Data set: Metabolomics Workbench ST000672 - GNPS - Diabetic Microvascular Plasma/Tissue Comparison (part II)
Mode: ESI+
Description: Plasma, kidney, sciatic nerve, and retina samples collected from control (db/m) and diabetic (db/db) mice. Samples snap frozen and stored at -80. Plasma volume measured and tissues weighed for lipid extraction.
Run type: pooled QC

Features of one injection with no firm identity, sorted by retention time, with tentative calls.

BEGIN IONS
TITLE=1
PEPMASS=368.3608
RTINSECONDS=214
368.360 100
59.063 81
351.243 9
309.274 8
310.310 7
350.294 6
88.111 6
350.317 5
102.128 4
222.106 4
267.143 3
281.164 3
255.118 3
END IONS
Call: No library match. No confident formula. Low-mass fragments fit 102.128 C6H16N+, 88.111 C5H14N+.

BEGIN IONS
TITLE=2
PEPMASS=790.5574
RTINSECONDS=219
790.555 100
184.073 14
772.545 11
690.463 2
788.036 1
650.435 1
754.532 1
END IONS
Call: Best ion formula, uncertain: C42H81NO10P+. Class: Glycerophospholipids. (p = 0.90).
Peaks: 790.555 precursor | 772.545 C42H79NO9P+ (H2O lost) | 690.463 C40H67O7P+• | 184.073 C5H15NO4P+

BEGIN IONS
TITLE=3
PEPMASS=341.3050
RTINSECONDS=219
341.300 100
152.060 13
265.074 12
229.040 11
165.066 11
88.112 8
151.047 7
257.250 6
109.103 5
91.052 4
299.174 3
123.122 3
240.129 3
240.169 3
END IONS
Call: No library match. No confident formula. Low-mass fragments fit 88.112 C5H14N+.

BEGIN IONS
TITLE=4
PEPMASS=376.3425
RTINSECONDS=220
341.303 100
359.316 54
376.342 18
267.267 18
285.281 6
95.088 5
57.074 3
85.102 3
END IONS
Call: Best ion formula, uncertain: C21H46NO4+. This ion alone may not settle the call.

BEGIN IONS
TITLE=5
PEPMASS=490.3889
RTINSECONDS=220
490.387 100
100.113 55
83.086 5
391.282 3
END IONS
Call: Likely formula C30H51NO4 ([M+H]+, ion C30H52NO4+). (p = 0.87).
Peaks: 490.387 precursor | 391.282 C24H39O4+ (C6H13N lost) | 100.113 C6H14N+ | 83.086 C6H11+

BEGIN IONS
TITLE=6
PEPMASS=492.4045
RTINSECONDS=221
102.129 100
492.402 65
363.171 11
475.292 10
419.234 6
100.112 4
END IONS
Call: Best ion formula, uncertain: C30H54NO4+. A better scan would help confirm this. (p = 0.78)

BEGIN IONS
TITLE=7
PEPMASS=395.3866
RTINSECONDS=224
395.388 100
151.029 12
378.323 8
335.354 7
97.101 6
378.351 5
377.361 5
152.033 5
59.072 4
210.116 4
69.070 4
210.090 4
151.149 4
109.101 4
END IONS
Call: Best ion formula, uncertain: C26H51O2+. A better scan would help confirm this.

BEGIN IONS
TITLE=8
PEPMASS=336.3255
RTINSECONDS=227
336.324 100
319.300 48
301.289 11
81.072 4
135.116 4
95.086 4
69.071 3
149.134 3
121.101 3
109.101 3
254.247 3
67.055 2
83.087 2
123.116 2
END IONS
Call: Best ion formula, uncertain: C22H42NO+. (p = 0.83).
Peaks: 336.324 precursor | 319.300 C22H39O+ (NH3 lost) | 301.289 C22H37+ (H2O + NH3 lost) | 254.247 C16H32NO+ (C6H10 lost) | 135.116 C10H15+ | 123.116 C9H15+ | 121.101 C9H13+ | 109.101 C8H13+ | 95.086 C7H11+ | 83.087 C6H11+ | 67.055 C5H7+

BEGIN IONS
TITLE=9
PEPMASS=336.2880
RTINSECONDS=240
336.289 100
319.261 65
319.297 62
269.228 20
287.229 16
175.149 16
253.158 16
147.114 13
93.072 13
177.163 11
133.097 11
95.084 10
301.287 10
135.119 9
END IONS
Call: Best ion formula, uncertain: C21H38NO2+. A better scan would help confirm this.

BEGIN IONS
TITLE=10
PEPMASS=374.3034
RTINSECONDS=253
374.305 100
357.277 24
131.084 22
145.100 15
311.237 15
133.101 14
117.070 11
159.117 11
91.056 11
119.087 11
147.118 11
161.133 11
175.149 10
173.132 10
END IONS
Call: Best ion formula, uncertain: C24H40NO2+. (p = 0.69).
Peaks: 374.305 precursor | 357.277 C24H37O2+ (NH3 lost) | 311.237 C22H31O+ (C2H9NO lost) | 175.149 C13H19+ | 173.132 C13H17+ | 161.133 C12H17+ | 159.117 C12H15+ | 147.118 C11H15+ | 133.101 C10H13+ | 117.070 C9H9+

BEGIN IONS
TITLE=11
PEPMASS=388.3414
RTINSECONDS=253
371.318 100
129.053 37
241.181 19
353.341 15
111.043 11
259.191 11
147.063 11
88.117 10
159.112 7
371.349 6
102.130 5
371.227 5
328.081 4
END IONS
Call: Best ion formula, uncertain: C22H46NO4+. This ion alone may not settle the call. (p = 0.83).
Peaks: 371.318 C22H43O4+ (NH3 lost) | 259.191 C14H27O4+ | 111.043 C6H7O2+

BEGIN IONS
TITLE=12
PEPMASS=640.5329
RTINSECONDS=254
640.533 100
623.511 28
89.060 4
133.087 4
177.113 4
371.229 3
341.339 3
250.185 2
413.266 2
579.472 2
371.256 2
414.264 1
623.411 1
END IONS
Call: Best ion formula, uncertain: C34H74NO9+. This spectrum alone may not be enough to confirm it. (p = 0.56).
Peaks: 640.533 precursor | 623.511 C34H71O9+ (NH3 lost) | 371.229 C16H35O9+
Ranked candidates for C34H70O9 [M+NH4]+: CCCCCCCCCCCCCCCCCCOCCOCCOCCOCCOCCOCCOCCOCCO: 0.28 | none of these: 0.72

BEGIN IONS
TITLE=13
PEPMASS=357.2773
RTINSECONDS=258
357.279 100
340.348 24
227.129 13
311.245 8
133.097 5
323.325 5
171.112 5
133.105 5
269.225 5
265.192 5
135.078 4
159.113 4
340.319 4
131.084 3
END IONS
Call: Best ion formula, uncertain: C24H37O2+. This ion alone may not settle the call.

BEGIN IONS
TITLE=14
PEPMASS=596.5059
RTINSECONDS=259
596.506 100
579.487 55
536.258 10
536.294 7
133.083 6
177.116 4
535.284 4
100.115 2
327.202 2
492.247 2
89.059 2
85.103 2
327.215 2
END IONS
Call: Tentatively CCCCCCCCCCCCCCCCCCOCCOCCOCCOCCOCCOCCOCCO or a related isomer (C32H66O8, [M+NH4]+). Class: Organooxygen compounds. (p = 0.62).
Peaks: 596.506 precursor | 579.487 C32H67O8+ (NH3 lost) | 327.202 C14H31O8+
Ranked candidates for C32H66O8 [M+NH4]+: CCCCCCCCCCCCCCCCCCOCCOCCOCCOCCOCCOCCOCCO: 0.62 | none of these: 0.38

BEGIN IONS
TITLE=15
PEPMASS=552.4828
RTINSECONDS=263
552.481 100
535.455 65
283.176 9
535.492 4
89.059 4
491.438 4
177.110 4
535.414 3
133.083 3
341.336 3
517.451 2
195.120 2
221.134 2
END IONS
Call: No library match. No confident formula. Low-mass fragments fit 89.059 C4H9O2+.

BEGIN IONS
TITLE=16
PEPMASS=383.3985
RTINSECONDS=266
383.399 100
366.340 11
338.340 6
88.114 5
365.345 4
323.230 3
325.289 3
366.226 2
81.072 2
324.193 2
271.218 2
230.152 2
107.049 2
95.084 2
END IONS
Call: Best ion formula, uncertain: C24H51N2O+. A better scan would help confirm this.

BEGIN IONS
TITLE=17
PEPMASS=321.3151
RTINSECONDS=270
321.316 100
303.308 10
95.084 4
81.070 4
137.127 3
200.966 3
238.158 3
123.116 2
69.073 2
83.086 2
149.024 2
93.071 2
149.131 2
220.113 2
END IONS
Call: Best ion formula, uncertain: C22H41O+.

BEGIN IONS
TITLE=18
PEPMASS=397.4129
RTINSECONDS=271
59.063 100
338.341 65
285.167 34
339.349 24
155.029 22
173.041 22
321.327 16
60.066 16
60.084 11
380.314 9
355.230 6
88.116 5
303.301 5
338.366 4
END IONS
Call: Likely formula C25H53N2O ([M]+, ion C25H53N2O+).

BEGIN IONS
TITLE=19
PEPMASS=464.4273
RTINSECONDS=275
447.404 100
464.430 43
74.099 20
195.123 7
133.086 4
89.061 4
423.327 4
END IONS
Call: Best ion formula, uncertain: C26H58NO5+. A better scan would help confirm this. (p = 0.58).
Peaks: 464.430 precursor | 447.404 C26H55O5+ (NH3 lost) | 195.123 C8H19O5+
Ranked candidates for C26H54O5 [M+NH4]+: 2-[2-[2-(2-octadecoxyethoxy)ethoxy]ethoxy]ethanol, CCCCCCCCCCCCCCCCCCOCCOCCOCCOCCO: 0.25 | none of these: 0.75

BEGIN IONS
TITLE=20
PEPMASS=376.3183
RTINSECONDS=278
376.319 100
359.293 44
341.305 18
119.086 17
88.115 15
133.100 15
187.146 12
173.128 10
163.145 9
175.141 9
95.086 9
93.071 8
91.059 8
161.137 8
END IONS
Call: Best ion formula, uncertain: C24H42NO2+.

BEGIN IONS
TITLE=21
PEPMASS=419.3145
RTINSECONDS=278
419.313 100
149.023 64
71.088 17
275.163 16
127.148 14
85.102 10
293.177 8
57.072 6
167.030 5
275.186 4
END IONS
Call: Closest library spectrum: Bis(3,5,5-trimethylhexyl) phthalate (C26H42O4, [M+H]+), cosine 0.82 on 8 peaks; too weak to name it. Ranked ion formulas (unconfirmed): C26H43O4+ (score 0.75, explains 48%). Top candidate: [M+H]+ of C26H42O4. If C26H43O4+: peaks explained: 293.177 C17H25O4+, 275.163 C17H23O3+, 149.023 C8H5O3+, 127.148 C9H19+.

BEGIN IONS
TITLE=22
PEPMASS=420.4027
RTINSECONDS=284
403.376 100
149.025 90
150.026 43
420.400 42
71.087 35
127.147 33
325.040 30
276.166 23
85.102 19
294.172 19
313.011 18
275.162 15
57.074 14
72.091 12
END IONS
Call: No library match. No confident formula. Precursor loses NH3 to 403.376. Low-mass fragments fit 85.102 C6H13+.

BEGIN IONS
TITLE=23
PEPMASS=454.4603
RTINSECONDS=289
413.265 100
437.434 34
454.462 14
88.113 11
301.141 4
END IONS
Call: Best ion formula, uncertain: C29H60NO2+. Much of the strong signal is not assigned to this ion.

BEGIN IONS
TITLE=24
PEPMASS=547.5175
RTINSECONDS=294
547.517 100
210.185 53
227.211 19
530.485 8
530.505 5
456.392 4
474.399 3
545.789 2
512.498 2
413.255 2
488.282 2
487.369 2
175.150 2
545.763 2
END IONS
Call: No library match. Ranked ion formulas (unconfirmed): C35H67N2O2+ (score 0.33, explains 35%).

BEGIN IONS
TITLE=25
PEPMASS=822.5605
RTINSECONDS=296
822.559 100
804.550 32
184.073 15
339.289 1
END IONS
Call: A weak lead: PC 38:6;O, C46H80NO9P, [M+H]+. (p = 0.59).
Peaks: 822.559 precursor | 804.550 C46H79NO8P+ (H2O lost) | 184.073 C5H15NO4P+

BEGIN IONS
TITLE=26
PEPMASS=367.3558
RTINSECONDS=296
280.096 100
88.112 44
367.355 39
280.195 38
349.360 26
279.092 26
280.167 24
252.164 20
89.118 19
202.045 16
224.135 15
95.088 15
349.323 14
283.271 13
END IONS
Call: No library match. No confident formula. Low-mass fragments fit 88.112 C5H14N+.

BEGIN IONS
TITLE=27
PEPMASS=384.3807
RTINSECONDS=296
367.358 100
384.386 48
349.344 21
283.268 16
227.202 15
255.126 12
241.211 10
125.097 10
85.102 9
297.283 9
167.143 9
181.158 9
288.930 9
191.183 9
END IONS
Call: Best ion formula, uncertain: C24H50NO2+. A better scan would help confirm this. (p = 0.76).
Peaks: 384.386 precursor | 367.358 C24H47O2+ (NH3 lost) | 181.158 C12H21O+ | 167.143 C11H19O+ | 125.097 C8H13O+ | 85.102 C6H13+

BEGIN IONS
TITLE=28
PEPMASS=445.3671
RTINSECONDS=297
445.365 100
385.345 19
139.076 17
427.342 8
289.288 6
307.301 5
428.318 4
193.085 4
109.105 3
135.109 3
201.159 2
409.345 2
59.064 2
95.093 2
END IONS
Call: Best ion formula, uncertain: C29H49O3+. Class: Steroids and steroid derivatives. (p = 0.66).
Peaks: 445.365 precursor | 409.345 C29H45O+ (2 H2O lost) | 385.345 C27H45O+ (C2H4O2 lost) | 307.301 C21H39O+ | 289.288 C21H37+ | 193.085 C11H13O3+ | 139.076 C8H11O2+
Ranked candidates for C29H48O3 [M+H]+: CC(=O)OC1CCC2(C)C3CCC4(C)C(C(C)CCCC(C)C)CCC4C3CC3OC32C1: 0.10 | CC(=O)OC1CCC2(C)C(C1)C(=O)CC1C2CCC2(C)C(C(C)CCCC(C)C)CCC12: 0.09 | CC(=O)OC1CC=C(C)C2CCC3(C)C(C(C)CCCC(C)C)CCC3C2CCC(=O)C1: 0.07 | CCCCCCC(C)C1CCC2C3CCC4CC(OC(C)=O)CCC4(C)C3CC(=O)C12C: 0.07 | CC(=O)OC1CC2C3CC(=O)C4CCCCC4(C)C3CCC2(C)C1C(C)CCCC(C)C: 0.03 | none of these: 0.64

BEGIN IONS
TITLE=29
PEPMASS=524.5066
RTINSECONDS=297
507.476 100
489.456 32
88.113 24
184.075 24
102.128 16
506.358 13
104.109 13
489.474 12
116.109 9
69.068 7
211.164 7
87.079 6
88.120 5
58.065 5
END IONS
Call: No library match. No confident formula. Low-mass fragments fit 102.128 C6H16N+, 88.113 C5H14N+, 58.065 C3H8N+.
